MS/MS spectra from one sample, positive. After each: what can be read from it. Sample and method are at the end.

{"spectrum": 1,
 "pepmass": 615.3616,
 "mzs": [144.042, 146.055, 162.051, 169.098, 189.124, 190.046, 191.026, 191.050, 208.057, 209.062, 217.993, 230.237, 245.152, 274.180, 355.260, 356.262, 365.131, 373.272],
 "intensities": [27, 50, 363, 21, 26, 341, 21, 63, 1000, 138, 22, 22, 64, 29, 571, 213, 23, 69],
 "assignment": ["", "", "", "", "", "", "", "", "C10H10NO4+", "", "", "", "C16H21O2+", "", "C24H35O2+", "", "", ""]}
Best ion formula, uncertain: C34H51N2O8+. Likely class: Steroids and steroid derivatives. Observed at 6.1 min.

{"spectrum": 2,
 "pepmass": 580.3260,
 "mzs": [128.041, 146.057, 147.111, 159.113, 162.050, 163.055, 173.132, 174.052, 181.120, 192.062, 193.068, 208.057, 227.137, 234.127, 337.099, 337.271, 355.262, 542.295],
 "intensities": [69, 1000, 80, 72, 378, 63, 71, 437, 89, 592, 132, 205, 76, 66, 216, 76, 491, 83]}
Low-mass fragments fit 173.132 C13H17+, 147.111 C6H15N2O2+. Observed at 6.1 min.

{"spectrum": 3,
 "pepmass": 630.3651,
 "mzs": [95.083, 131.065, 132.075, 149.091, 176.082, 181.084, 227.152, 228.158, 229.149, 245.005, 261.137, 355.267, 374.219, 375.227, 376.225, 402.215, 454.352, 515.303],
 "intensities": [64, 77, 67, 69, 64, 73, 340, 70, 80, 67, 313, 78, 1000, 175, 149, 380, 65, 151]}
Unknown. Observed at 6.1 min.

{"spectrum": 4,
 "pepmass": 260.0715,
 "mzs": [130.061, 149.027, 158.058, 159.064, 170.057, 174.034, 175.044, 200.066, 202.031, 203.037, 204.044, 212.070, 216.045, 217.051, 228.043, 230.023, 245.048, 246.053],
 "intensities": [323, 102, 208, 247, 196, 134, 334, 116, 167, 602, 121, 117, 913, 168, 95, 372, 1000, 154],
 "assignment": ["", "C8H7NS+•", "C10H8NO+", "", "C11H8NO+ loss of C3H6OS", "", "C10H9NS+•", "", "C11H8NOS+ loss of C3H6O", "C11H9NOS+•", "", "C13H10NO2+ loss of CH4S", "C12H10NOS+ loss of C2H4O", "", "", "C12H8NO2S+ loss of C2H6", "C13H11NO2S+•", ""]}
C14H14NO2S+; most likely C14H13NO2S as [M+H]+. No structure assigned. Observed at 6.3 min.

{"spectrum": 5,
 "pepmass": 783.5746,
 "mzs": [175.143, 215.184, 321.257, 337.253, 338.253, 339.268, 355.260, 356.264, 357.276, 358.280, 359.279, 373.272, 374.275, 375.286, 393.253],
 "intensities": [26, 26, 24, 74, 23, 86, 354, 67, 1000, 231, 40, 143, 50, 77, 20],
 "assignment": ["", "", "", "C17H37O6+", "", "", "C24H35O2+", "", "C24H37O2+", "", "", "C24H37O3+", "", "C24H39O3+", ""]}
Tentatively CC(CCC(=O)O)C1CCC2C3C(O)CC4CC(OC(=O)CCC(C)C5CCC6C7C(O)CC8CC(O)CCC8(C)C7CC(O)C56C)CCC4(C)C3CCC12C or a related isomer (C48H78O8, [M+H]+). Observed at 6.3 min.
Candidates for C48H78O8 [M+H]+, with the chance of each: 34% CC(CCC(=O)O)C1CCC2C3C(O)CC4CC(OC(=O)CCC(C)C5CCC6C7C(O)CC8CC(O)CCC8(C)C7CC(O)C56C)CCC4(C)C3CCC12C | 10% CC(CCC(=O)OC1CCC2(C)C(C1)CC(O)C1C2CC(O)C2(C)C(C(C)CCC(=O)O)CCC12)C1CCC2C3CCC4CC(O)CCC4(C)C3CC(O)C12C | 7% CC(CCC(=O)OC1CCC2(C)C(C1)CC(O)C1C2CC(O)C2(C)C(C(C)CCC(=O)O)CCC12)C1CCC2C3C(O)CC4CC(O)CCC4(C)C3CCC12C | 49% something else

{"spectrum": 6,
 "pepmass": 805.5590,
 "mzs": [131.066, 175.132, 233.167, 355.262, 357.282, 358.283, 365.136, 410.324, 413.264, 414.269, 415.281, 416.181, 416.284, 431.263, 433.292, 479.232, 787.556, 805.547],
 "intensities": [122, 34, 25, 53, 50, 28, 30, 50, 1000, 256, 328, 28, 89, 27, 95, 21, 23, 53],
 "assignment": ["", "", "", "", "", "", "", "", "", "", "C26H39O4+", "", "", "", "C26H41O5+", "", "", "precursor"]}
Tentatively CC(CCC(=O)O)C1CCC2C3C(O)CC4CC(OC(=O)CCC(C)C5CCC6C7C(O)CC8CC(O)CCC8(C)C7CC(O)C56C)CCC4(C)C3CCC12C or a related isomer (C48H78O8, [M+Na]+). Another ion of the same compound would help confirm this. Observed at 6.3 min.

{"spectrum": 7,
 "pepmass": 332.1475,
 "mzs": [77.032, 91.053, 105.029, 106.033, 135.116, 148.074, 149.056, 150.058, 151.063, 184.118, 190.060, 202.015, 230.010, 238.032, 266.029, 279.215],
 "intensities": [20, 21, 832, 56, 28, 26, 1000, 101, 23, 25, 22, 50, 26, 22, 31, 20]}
Best ion formula, uncertain: C18H22NO5+. Another ion of the same compound would help confirm this. Some main peaks are unassigned, so the spectrum may be mixed. Observed at 6.4 min.

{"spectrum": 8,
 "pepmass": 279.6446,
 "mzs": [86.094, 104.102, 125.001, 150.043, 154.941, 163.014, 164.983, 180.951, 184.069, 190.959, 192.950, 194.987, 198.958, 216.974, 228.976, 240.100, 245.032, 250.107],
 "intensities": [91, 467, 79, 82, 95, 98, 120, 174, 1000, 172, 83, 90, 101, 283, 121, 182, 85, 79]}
Not annotated. Observed at 6.5 min.

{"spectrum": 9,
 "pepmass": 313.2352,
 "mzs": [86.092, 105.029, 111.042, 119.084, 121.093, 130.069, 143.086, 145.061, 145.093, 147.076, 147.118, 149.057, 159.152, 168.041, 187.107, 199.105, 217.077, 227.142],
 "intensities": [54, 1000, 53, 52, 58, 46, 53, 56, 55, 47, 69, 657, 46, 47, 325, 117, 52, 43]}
Best ion formula, uncertain: C18H33O4+. This spectrum alone may not be enough to confirm it. Some main peaks are unassigned, so the spectrum may be mixed. Observed at 6.6 min.

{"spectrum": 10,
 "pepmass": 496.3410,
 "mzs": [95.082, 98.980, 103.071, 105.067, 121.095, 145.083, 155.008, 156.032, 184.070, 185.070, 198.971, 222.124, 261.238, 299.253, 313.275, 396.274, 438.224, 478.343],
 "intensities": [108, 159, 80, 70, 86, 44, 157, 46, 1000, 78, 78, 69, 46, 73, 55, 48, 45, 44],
 "assignment": ["", "", "", "", "", "", "C3H8O5P+", "", "C5H15NO4P+", "", "", "", "C15H33O3+", "C18H35O3+", "", "", "", ""]}
Best ion formula, uncertain: C24H51NO7P+. Observed at 6.6 min.

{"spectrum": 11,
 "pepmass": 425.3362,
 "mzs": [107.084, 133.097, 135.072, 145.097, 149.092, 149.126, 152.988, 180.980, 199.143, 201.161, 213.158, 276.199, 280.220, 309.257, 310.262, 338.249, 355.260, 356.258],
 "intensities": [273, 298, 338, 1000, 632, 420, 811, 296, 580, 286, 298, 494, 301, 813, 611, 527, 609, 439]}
Low-mass fragments fit 149.126 C6H17N2O2+, 107.084 C8H11+. Observed at 6.9 min.

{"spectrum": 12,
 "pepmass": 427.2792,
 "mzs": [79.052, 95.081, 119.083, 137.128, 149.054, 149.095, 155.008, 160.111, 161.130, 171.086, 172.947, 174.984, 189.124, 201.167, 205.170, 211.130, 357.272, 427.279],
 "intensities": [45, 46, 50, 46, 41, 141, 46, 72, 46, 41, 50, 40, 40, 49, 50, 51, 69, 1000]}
Best ion formula, uncertain: C25H40NaO4+. Another ion of the same compound would help confirm this. Observed at 6.9 min.

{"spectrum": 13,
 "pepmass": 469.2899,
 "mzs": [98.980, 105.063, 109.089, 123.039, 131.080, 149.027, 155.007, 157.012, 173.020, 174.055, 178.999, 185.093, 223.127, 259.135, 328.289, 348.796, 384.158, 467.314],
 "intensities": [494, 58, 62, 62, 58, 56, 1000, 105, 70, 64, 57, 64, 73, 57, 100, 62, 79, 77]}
Low-mass fragments fit 131.080 C5H11N2O2+. Observed at 6.9 min.

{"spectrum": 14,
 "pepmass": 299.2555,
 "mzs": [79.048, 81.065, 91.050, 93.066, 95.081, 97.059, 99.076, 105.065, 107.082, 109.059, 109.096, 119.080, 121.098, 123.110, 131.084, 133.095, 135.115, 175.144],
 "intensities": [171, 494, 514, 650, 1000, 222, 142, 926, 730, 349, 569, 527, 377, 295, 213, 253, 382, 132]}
Not annotated. Observed at 7.0 min.

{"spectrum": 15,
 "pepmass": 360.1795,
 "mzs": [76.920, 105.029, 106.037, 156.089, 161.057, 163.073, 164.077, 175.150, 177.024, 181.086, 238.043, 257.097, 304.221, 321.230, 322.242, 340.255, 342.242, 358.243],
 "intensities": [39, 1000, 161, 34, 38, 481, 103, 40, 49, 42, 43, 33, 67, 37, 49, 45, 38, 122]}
Best ion formula, uncertain: C20H26NO5+. Some main peaks are unassigned, so the spectrum may be mixed. Observed at 7.0 min.

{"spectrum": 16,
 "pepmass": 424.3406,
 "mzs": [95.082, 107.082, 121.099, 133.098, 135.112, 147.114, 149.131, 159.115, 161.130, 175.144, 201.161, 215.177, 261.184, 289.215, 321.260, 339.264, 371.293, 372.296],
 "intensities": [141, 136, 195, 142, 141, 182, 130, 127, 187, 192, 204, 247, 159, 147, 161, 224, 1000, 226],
 "assignment": ["", "", "", "", "", "", "C11H17+", "C12H15+", "C12H17+", "", "C15H21+", "C16H23+", "", "", "", "C24H35O+ loss of CH11NO3", "C25H39O2+ loss of 2 H2O + NH3", ""]}
Likely Methyl Deoxycholate, COC(=O)CCC(C)C1CCC2C3CCC4CC(O)CCC4(C)C3CC(O)C12C or a close isomer (C25H42O4, [M+NH4]+). Likely class: Steroids and steroid derivatives. Observed at 7.2 min.
Candidates for C25H42O4 [M+NH4]+, with the chance of each: 37% Methyl Deoxycholate, COC(=O)CCC(C)C1CCC2C3CCC4CC(O)CCC4(C)C3CC(O)C12C | 8% COC(=O)CCC(C)C1CCC2C3C(O)CC4CC(O)CCC4(C)C3CCC12C | 4% COC(=O)CCC(C)C1CCC2C3CC(O)C4CC(O)CCC4(C)C3CCC12C | 3% COC(=O)CCC(C)C1CCC2C3CCC4CC(O)CCC4(C)C3C(O)CC12C | 48% something else

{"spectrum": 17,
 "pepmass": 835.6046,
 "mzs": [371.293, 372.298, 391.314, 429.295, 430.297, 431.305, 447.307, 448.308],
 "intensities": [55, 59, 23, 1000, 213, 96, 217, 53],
 "assignment": ["", "", "", "", "", "", "C27H43O5+", ""]}
Best ion formula, uncertain: C50H84NaO8+. Observed at 7.2 min.

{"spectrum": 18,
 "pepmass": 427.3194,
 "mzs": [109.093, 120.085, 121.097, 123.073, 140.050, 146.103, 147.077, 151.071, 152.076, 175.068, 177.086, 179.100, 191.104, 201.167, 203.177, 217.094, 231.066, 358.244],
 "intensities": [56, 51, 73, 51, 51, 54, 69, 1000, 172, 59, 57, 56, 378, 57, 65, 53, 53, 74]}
Best ion formula, uncertain: C28H43O3+. This scan alone may not settle the call. Some main peaks are unassigned, so the spectrum may be mixed. Observed at 7.4 min.

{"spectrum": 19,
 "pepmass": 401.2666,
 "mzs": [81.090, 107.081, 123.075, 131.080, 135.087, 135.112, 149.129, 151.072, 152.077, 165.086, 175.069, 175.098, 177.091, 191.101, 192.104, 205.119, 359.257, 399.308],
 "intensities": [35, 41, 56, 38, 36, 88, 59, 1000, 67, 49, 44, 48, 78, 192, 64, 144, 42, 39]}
Composition C25H37O4+; not identified further. This scan alone may not settle the call. Some main peaks are unassigned, so the spectrum may be mixed. Observed at 7.4 min.

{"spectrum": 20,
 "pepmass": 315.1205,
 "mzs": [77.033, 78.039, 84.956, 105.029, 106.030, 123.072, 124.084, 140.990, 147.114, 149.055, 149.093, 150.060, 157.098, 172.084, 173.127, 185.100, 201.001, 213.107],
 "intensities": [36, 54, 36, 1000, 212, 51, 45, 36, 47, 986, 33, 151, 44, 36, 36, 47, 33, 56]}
Composition C18H19O5+; not identified further. This scan alone may not settle the call. Some main peaks are unassigned, so the spectrum may be mixed. Observed at 7.5 min.

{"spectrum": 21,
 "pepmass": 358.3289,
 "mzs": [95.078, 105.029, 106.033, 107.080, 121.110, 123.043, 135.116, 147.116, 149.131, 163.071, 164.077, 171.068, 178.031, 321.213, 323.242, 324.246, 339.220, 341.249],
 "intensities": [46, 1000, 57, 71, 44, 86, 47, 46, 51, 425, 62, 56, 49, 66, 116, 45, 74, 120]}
Low-mass fragments fit 149.131 C11H17+, 123.043 C7H7O2+, 107.080 C3H11N2O2+. Observed at 7.5 min.

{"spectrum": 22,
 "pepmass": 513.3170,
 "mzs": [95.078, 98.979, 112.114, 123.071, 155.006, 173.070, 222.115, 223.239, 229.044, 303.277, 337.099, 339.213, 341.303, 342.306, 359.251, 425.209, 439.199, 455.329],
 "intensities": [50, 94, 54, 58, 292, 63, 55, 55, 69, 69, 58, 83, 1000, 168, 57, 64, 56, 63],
 "assignment": ["", "", "", "", "", "", "", "C16H31+", "C6H14O7P+", "", "", "", "C21H41O3+", "", "", "", "", ""]}
A weak lead: LPG 18:0, C24H49O9P, [M+H]+. Observed at 7.5 min.

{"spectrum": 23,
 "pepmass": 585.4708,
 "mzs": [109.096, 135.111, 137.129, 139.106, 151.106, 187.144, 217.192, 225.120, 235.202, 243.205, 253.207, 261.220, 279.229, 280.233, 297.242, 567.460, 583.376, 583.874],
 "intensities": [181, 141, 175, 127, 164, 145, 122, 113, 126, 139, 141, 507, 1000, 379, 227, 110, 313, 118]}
Best ion formula, uncertain: C34H65O7+. This scan alone may not settle the call. Some main peaks are unassigned, so the spectrum may be mixed. Observed at 7.7 min.

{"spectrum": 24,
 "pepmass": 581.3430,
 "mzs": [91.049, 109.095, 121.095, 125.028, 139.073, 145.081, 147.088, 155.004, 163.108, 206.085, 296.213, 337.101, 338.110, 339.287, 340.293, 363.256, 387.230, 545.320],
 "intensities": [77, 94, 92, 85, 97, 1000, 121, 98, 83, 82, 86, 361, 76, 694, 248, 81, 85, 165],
 "assignment": ["", "", "", "", "C8H11O2+", "", "", "", "", "", "", "C13H22O8P+", "", "C21H39O3+", "", "", "", "C28H50O8P+ loss of 2 H2O"]}
Best ion formula, uncertain: C28H54O10P+. Likely class: Glycerophospholipids. Observed at 7.8 min.

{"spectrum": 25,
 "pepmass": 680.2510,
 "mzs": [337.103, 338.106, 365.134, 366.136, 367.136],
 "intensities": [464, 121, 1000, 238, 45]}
Tentative formulas, best first: C25H47NO18P+ (score 0.25, explains 100%); C30H43NNaO15+ (score 0.08, explains 100%); C32H42NO15+ (score 0.08, explains 100%). Observed at 7.9 min.

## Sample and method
Source: Mus musculus
Acquired on: maXis
Sample metadata: material: feces; strain: C57BL/6NHsd
Title: Letrozole Treated Mice Fecal Metabolome
